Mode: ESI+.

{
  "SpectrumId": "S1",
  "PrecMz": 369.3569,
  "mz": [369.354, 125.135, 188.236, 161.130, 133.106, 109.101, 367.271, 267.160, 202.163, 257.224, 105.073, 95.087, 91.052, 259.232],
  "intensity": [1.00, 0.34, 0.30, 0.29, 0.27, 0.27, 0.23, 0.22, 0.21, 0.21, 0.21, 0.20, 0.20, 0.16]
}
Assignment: Tentative composition C27H45+. Possibly formed in the source. RT 7.3 min.

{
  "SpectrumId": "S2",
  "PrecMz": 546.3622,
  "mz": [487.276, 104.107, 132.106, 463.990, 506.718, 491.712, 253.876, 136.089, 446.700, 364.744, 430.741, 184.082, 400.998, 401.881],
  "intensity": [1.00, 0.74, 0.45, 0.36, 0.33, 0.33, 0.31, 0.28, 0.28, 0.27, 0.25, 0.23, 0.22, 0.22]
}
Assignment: Tentative composition C26H54NNaO7P+. A better scan would help confirm this. RT 6.8 min.

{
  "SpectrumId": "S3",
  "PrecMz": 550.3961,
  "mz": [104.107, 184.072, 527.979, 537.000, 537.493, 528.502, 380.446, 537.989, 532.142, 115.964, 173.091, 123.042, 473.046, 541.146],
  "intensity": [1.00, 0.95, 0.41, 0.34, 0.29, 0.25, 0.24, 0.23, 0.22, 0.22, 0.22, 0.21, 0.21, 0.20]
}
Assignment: Tentative composition C28H57NO7P+. A better scan would help confirm this. RT 6.9 min.

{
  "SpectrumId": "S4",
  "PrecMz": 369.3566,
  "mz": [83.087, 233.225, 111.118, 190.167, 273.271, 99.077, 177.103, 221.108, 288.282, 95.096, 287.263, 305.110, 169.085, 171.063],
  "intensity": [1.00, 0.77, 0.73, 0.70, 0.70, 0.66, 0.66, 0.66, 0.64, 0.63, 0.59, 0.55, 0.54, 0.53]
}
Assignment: Composition C27H45+; not identified further. A better scan would help confirm this. Much of the strong signal is not assigned to this ion. RT 7.5 min.

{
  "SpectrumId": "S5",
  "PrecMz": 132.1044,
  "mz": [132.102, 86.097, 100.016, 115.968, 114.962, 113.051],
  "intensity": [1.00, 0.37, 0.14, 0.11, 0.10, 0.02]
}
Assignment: Likely formula C6H13NO2 ([M+H]+, ion C6H14NO2+). A better scan would help confirm this. (p = 0.76). RT 6.6 min.
Annotated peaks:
  86.097 C5H12N+ (loss of CH2O2)
  132.102 C6H14NO2+ (precursor)

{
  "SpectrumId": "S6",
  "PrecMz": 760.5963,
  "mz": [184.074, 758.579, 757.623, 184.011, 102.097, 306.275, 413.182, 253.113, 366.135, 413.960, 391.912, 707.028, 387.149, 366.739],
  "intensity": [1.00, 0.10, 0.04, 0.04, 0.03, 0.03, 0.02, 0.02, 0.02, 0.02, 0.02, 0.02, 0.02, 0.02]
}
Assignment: A weak lead: PC 34:1, C42H82NO8P, [M+H]+. (p = 0.56). RT 7.2 min.
Annotated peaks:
  184.074 C5H15NO4P+

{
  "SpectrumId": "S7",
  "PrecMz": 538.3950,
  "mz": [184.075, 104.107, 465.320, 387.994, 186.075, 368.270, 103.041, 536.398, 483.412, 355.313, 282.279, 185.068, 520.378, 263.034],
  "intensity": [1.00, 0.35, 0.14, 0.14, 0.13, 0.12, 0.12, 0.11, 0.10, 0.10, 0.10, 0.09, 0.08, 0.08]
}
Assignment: Likely formula C27H56NO7P ([M+H]+, ion C27H57NO7P+). Class: Glycerophospholipids. (p = 0.82). RT 7.2 min.
Annotated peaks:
  103.041 C4H7O3+
  104.107 C5H14NO+
  186.075 C8H12NO4+
  282.279 C18H36NO+
  520.378 C27H55NO6P+ (loss of H2O)

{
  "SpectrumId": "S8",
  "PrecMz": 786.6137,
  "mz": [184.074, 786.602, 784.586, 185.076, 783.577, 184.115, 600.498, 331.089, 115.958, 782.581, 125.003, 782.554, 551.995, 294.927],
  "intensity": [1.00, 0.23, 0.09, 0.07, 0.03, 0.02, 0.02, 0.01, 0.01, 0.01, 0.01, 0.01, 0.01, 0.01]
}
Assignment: Tentative composition C44H85NO8P+. A better scan would help confirm this. (p = 0.65). RT 7.2 min.
Annotated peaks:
  184.074 C5H15NO4P+
  786.602 C44H85NO8P+ (precursor)

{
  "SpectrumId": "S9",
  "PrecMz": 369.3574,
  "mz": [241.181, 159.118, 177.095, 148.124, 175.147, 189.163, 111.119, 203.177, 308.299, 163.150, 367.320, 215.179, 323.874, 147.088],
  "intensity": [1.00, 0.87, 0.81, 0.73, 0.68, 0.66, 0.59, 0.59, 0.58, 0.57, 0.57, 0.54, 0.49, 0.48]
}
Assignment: By mass alone: 163.150 C12H19+, 159.118 C12H15+. Formula: undetermined. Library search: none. RT 8.0 min.

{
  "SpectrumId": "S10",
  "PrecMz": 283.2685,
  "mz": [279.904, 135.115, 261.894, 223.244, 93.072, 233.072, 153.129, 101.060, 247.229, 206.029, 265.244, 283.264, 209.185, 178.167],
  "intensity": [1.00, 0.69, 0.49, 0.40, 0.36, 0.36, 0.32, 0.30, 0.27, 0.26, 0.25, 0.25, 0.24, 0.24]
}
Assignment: Tentative composition C18H35O2+. A better scan would help confirm this. Much of the strong signal is not assigned to this ion. RT 7.5 min.

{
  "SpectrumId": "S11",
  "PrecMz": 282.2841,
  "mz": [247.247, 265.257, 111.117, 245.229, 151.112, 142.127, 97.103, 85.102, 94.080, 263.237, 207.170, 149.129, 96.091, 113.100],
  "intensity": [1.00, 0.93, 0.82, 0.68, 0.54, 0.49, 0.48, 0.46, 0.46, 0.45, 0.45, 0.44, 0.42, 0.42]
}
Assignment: Tentative composition C18H36NO+. A better scan would help confirm this. RT 7.1 min.

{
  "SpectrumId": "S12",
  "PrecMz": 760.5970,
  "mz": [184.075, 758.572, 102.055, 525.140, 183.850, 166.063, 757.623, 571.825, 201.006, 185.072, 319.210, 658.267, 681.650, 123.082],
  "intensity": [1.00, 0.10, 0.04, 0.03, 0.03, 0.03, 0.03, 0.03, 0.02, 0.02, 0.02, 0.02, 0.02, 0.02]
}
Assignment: A weak lead: PC 34:1, C42H82NO8P, [M+H]+. (p = 0.60). RT 7.0 min.

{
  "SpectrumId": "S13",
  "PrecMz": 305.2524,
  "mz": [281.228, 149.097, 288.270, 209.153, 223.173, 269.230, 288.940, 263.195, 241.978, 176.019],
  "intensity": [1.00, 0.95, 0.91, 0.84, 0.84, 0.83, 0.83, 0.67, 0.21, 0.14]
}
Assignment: Composition C20H33O2+; not identified further. A better scan would help confirm this. RT 7.0 min.

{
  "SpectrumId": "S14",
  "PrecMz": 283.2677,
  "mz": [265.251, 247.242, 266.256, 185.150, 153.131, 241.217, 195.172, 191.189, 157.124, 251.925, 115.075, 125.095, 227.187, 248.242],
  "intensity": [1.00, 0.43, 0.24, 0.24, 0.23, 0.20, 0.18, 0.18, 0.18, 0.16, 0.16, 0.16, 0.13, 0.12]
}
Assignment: Tentative composition C18H35O2+. (p = 0.86). RT 7.5 min.
Annotated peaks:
  115.075 C6H11O2+
  125.095 C8H13O+
  157.124 C9H17O2+
  241.217 C15H29O2+ (loss of C3H6)
  247.242 C18H31+ (loss of 2 H2O)
  265.251 C18H33O+ (loss of H2O)

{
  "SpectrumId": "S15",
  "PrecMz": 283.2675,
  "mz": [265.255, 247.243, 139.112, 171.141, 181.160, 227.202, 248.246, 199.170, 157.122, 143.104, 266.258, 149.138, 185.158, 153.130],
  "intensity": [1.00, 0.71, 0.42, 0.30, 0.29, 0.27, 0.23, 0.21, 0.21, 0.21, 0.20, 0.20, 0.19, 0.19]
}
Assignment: Likely formula C18H34O2 ([M+H]+, ion C18H35O2+). Class: Fatty Acyls. (p = 0.81). RT 7.5 min.
Annotated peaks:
  139.112 C9H15O+
  153.130 C10H17O+
  157.122 C9H17O2+
  181.160 C12H21O+
  199.170 C12H23O2+ (loss of C6H12)
  227.202 C14H27O2+ (loss of C4H8)
  247.243 C18H31+ (loss of 2 H2O)
  265.255 C18H33O+ (loss of H2O)

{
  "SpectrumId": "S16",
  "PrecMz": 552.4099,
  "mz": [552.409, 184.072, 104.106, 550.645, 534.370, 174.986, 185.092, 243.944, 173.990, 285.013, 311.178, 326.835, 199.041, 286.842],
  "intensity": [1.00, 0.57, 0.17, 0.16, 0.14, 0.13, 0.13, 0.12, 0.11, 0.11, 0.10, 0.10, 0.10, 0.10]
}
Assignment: Composition C28H59NO7P+; not identified further. A better scan would help confirm this. RT 7.7 min.

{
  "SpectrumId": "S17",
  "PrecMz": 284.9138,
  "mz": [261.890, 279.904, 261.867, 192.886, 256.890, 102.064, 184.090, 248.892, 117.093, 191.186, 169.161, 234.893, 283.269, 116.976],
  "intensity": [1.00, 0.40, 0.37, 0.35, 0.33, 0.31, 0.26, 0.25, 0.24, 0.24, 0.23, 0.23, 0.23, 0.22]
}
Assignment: Mass differences fit 2 H2O to 248.892. Formula: undetermined. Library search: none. RT 7.2 min.

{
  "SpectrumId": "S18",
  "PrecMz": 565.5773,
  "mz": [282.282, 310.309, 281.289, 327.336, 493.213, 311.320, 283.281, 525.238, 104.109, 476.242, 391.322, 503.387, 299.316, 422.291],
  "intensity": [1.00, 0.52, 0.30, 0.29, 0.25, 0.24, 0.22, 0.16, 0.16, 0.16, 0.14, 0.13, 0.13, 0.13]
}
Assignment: Tentatively N-[2-(hexadecanoylamino)ethyl]octadecanamide, CCCCCCCCCCCCCCCCCC(=O)NCCNC(=O)CCCCCCCCCCCCCCC or a related isomer (C36H72N2O2, [M+H]+). A better scan would help confirm this. (p = 0.59). RT 7.7 min.
Annotated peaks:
  104.109 C5H14NO+
  282.282 C18H36NO+
  310.309 C20H40NO+
  327.336 C20H43N2O+
Possible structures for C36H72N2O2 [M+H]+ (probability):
  59% N-[2-(hexadecanoylamino)ethyl]octadecanamide, CCCCCCCCCCCCCCCCCC(=O)NCCNC(=O)CCCCCCCCCCCCCCC
  41% something else

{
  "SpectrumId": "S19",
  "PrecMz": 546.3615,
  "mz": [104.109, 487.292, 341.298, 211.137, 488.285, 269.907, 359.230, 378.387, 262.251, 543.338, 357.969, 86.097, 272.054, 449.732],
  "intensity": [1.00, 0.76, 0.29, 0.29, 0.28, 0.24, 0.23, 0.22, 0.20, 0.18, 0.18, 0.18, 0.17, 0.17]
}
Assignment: Tentative composition C26H54NNaO7P+. RT 6.8 min.

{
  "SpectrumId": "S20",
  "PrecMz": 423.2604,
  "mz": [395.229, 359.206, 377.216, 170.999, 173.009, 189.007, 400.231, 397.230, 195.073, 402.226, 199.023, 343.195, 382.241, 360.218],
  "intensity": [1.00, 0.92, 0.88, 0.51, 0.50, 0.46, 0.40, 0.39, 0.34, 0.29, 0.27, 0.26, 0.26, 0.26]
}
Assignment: Mass differences fit C2H4 to 395.229, C2H6O to 377.216. Formula: undetermined. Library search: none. RT 7.9 min.

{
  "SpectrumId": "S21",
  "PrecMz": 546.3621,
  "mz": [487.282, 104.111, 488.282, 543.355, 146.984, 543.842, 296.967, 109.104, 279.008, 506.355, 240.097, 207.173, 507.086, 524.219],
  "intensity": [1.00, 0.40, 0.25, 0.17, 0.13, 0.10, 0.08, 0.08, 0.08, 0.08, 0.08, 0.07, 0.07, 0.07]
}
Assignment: Tentative composition C26H54NNaO7P+. Class: Glycerophospholipids. (p = 0.68). RT 6.7 min.
Annotated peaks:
  207.173 C12H24NaO+
  487.282 C23H45NaO7P+ (loss of C3H9N)
  488.282 C22H44NNaO7P+ (loss of C4H10)

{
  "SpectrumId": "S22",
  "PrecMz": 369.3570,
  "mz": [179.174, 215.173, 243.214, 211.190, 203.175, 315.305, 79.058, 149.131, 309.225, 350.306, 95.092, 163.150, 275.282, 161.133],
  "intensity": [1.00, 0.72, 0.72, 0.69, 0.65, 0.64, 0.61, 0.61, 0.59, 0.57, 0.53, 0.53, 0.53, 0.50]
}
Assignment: Tentative composition C27H45+. A better scan would help confirm this. RT 7.5 min.

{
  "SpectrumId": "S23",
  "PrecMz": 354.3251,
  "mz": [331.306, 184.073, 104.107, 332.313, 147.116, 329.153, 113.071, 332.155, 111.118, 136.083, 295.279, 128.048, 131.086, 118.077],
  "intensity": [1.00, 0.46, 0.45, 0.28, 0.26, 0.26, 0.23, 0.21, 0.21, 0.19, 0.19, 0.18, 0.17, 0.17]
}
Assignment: By mass alone: 111.118 C8H15+, 104.107 C5H14NO+. Often a marker: 104.107 (choline); isomers are possible. Formula: undetermined. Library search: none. RT 7.8 min.

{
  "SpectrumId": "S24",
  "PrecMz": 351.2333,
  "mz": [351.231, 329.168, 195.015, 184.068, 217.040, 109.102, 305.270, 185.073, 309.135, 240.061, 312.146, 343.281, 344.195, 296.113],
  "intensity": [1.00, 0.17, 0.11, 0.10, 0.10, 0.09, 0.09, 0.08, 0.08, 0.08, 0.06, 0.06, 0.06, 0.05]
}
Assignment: Tentative composition C22H32NaO2+. Another ion of the same compound would help confirm this. RT 6.9 min.

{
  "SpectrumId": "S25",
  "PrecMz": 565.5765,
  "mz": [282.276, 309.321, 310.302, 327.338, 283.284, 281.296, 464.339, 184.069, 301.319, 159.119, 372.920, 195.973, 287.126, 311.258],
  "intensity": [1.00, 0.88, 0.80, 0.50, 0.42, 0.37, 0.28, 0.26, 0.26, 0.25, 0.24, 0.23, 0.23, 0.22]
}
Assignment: Composition C36H73N2O2+; not identified further. A better scan would help confirm this. RT 7.7 min.

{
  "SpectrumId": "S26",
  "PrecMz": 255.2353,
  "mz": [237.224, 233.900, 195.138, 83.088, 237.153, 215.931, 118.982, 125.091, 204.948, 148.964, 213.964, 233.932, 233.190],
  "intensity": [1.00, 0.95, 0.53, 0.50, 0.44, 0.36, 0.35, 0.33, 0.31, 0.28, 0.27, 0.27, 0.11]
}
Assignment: A weak lead: FA 16:1, C16H30O2, [M+H]+. Much of the strong signal is not assigned to this ion. RT 7.0 min.

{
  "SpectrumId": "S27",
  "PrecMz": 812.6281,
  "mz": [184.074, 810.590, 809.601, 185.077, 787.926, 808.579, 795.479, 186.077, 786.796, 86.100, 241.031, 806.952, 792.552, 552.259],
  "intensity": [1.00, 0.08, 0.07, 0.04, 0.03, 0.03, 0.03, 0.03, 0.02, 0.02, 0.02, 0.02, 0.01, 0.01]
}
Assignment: Likely formula C46H86NO8P ([M+H]+, ion C46H87NO8P+). Class: Glycerophospholipids. A better scan would help confirm this. (p = 0.92). RT 7.1 min.
Annotated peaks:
  184.074 C5H15NO4P+

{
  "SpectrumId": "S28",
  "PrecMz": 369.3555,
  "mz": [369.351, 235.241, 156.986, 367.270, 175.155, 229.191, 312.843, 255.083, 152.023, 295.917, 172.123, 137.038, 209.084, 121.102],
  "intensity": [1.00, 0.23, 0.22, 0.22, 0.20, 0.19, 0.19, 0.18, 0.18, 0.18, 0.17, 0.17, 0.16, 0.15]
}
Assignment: Tentative composition C27H45+. A better scan would help confirm this. Much of the strong signal is not assigned to this ion. RT 7.4 min.

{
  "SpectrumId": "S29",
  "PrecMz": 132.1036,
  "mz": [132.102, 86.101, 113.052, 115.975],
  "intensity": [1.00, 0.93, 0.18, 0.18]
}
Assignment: Tentative composition C6H14NO2+. RT 7.8 min.

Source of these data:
Source: Homo sapiens
Instrument: maXis
Study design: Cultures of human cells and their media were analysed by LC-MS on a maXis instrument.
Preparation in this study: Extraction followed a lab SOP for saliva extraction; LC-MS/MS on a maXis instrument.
Material: cell culture
Method: maXis
Data set: Human cell cultures
Tags: cell cultures, media
